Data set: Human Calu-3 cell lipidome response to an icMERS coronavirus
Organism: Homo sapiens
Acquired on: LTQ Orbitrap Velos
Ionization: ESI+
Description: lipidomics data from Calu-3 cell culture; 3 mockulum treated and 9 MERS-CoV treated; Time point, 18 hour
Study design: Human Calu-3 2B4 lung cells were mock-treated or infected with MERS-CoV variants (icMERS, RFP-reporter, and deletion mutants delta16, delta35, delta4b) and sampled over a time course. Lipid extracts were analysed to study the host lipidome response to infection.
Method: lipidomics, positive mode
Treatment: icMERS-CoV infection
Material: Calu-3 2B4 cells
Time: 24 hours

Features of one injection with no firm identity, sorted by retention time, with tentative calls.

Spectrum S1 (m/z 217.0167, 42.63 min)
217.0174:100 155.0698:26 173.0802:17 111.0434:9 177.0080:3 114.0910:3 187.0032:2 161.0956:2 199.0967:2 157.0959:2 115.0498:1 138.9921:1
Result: Formula: undetermined. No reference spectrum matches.

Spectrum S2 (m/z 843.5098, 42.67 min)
505.2814:100[C30H43NaO3P+] 459.3004:21 825.5947:13 407.3027:5
Result: Best ion formula, uncertain: C46H77NaO10P+.

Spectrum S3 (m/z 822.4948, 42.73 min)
586.3803:100[C27H56NO12+] 604.3787:50[C31H56O11+•] 766.5327:34 368.1900:31[C15H30NO9+] 386.1385:19[C24H20NO4+] 382.2468:10 325.1982:7 588.4059:4[C31H58NO9+] 804.5986:4 270.1029:4 765.4601:4 601.5096:4
Result: Best ion formula, uncertain: C44H72NO13+.

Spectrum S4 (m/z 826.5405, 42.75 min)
627.5483:100[C38H76O4P+] 808.6775:70 767.5034:12[C39H76O12P+ (C2H5NO lost)] 768.5624:11 641.5997:11 184.0352:10[C8H8O5+•] 741.5676:10 809.5432:9 606.4918:8[C33H68NO8+] 725.6261:7 686.0790:7 221.9742:7 508.6170:6 589.3076:6
Result: Tentatively the lipid PI 32:1 (C41H77O13P, [M+NH4]+). This ion alone may not settle the call.

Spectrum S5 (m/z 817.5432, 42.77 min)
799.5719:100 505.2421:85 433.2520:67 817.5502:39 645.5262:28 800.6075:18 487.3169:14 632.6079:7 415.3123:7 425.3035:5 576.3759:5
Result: Best ion formula, uncertain: C46H78N2O8P+. A better scan would help confirm this.

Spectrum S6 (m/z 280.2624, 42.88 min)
280.2624:100[precursor] 263.2358:90[C18H31O+ (NH3 lost)] 245.2254:64[C18H29+ (H2O + NH3 lost)] 109.1006:13[C8H13+] 95.0848:13[C7H11+] 123.1163:10[C9H15+] 165.1632:10[C12H21+] 149.1321:9[C11H17+] 163.1477:9[C12H19+] 161.1320:8 179.1788:8[C13H23+] 128.1066:8[C7H14NO+] 135.1163:8[C10H15+] 137.1320:7[C10H17+]
Result: Best ion formula, uncertain: C18H34NO+.

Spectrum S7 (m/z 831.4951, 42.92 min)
282.9807:100[C5H9NaO10P+] 571.5613:31 549.5361:29 813.6965:4
Result: Tentatively the lipid PI 32:1 (C41H77O13P, [M+Na]+). A better scan would help confirm this.

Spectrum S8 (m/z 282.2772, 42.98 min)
282.2780:100[precursor] 247.2412:35[C18H31+ (H2O + NH3 lost)] 265.2519:32[C18H33O+ (NH3 lost)] 97.1006:13[C7H13+] 135.1164:11[C10H15+] 149.1321:10[C11H17+] 114.0909:10[C6H12NO+] 111.1163:9[C8H15+] 128.1066:9[C7H14NO+] 95.0850:8[C7H11+] 121.1007:7[C9H13+] 109.1007:7[C8H13+] 163.1477:7 142.1223:6[C8H16NO+]
Result: Tentatively the lipid FA 18:1 amide (C18H35NO, [M+H]+).

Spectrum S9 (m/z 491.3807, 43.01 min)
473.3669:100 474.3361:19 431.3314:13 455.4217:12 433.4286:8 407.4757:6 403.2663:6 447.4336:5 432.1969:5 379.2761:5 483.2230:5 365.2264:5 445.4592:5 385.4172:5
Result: Best ion formula, uncertain: C29H51N2O4+.

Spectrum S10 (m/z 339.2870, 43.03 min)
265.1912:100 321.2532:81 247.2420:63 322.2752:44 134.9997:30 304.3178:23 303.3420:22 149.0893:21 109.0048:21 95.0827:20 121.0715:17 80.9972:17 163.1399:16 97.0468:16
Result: Best ion formula, uncertain: C21H39O3+. Some main peaks are unassigned, so the spectrum may be mixed.

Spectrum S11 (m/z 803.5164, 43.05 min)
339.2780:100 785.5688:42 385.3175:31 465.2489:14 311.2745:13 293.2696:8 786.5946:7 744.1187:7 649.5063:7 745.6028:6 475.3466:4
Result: Best ion formula, uncertain: C46H76O9P+. This ion alone may not settle the call.

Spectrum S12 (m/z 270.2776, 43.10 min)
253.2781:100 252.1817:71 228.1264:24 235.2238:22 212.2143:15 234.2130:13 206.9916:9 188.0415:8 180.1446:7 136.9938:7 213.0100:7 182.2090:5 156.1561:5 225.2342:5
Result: Best ion formula, uncertain: C17H36NO+. A better scan would help confirm this. Some main peaks are unassigned, so the spectrum may be mixed.

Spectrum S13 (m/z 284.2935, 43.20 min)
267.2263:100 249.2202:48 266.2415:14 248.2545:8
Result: Best ion formula, uncertain: C18H38NO+. A better scan would help confirm this. Some main peaks are unassigned, so the spectrum may be mixed.

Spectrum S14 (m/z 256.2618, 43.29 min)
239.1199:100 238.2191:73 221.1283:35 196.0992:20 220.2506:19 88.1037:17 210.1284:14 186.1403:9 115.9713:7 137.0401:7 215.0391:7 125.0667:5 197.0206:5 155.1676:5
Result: Best ion formula, uncertain: C16H34NO+. A better scan would help confirm this. Some main peaks are unassigned, so the spectrum may be mixed.

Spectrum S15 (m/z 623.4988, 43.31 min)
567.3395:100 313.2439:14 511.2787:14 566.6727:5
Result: Composition C41H67O4+; not identified further. A better scan would help confirm this. Some main peaks are unassigned, so the spectrum may be mixed.

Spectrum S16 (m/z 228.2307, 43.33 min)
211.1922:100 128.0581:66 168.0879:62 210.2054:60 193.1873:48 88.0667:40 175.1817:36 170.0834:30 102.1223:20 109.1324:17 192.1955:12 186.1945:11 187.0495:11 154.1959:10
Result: Best ion formula, uncertain: C14H30NO+. Some main peaks are unassigned, so the spectrum may be mixed.

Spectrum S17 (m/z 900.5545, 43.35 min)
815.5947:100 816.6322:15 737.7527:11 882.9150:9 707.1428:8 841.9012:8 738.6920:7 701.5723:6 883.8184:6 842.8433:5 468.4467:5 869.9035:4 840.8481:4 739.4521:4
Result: Best ion formula, uncertain: C47H83NO13P+. This ion alone may not settle the call.

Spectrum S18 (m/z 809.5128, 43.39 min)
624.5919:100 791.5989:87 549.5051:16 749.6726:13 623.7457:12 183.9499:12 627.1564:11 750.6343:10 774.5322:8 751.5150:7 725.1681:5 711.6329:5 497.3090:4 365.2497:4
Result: Best ion formula, uncertain: C41H78O13P+. This ion alone may not settle the call. Some main peaks are unassigned, so the spectrum may be mixed.

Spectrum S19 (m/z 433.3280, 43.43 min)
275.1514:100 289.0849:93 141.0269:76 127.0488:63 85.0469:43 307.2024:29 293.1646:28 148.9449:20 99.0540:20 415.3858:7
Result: Best ion formula, uncertain: C27H45O4+. A better scan would help confirm this. Some main peaks are unassigned, so the spectrum may be mixed.

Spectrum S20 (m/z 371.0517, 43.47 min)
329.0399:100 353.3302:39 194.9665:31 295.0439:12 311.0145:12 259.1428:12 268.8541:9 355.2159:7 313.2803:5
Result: Reads as metal adduct ion. A better scan would help confirm this.

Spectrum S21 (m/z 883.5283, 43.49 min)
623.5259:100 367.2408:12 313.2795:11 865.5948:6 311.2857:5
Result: Composition C47H80O13P+; not identified further. A better scan would help confirm this.

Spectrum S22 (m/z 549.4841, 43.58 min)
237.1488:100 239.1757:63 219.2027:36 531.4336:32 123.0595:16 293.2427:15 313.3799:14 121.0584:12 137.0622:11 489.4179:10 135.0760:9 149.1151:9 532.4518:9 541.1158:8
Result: Best ion formula, uncertain: C35H65O4+. A better scan would help confirm this.

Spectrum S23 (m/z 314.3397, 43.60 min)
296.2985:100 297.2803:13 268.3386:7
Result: Best ion formula, uncertain: C20H44NO+. A better scan would help confirm this.

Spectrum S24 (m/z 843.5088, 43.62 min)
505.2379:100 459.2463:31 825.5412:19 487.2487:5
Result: Composition C46H77NaO10P+; not identified further. A better scan would help confirm this.

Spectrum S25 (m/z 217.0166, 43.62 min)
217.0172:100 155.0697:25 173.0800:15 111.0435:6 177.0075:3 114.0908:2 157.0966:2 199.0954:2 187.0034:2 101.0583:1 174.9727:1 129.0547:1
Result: Fragments with one fitting formula: 111.0435 C6H7O2+. Formula: undetermined. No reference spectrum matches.

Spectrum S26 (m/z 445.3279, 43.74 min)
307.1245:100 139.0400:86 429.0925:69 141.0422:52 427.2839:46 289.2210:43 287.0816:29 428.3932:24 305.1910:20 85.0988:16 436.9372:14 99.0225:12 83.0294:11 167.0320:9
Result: Best ion formula, uncertain: C28H45O4+. Some main peaks are unassigned, so the spectrum may be mixed.

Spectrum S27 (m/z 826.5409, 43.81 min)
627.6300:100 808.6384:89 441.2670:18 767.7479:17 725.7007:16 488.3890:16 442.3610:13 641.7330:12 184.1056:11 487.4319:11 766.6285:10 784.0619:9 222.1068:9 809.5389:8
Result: Best ion formula, uncertain: C41H81NO13P+. This ion alone may not settle the call. Some main peaks are unassigned, so the spectrum may be mixed.

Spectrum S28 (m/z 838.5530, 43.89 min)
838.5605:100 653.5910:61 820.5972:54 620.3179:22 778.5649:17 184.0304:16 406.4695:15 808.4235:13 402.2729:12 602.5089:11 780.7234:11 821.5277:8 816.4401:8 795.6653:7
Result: Best ion formula, uncertain: C46H81NO10P+. A better scan would help confirm this.

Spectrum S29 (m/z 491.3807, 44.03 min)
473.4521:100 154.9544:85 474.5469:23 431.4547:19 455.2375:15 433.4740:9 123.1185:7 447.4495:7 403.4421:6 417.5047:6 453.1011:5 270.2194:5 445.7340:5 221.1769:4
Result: Best ion formula, uncertain: C29H51N2O4+. A better scan would help confirm this. Some main peaks are unassigned, so the spectrum may be mixed.
